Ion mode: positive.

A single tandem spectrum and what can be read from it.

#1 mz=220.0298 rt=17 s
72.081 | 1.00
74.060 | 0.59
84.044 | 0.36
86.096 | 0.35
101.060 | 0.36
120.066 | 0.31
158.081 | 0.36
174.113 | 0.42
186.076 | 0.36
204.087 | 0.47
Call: No formula scored well. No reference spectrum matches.
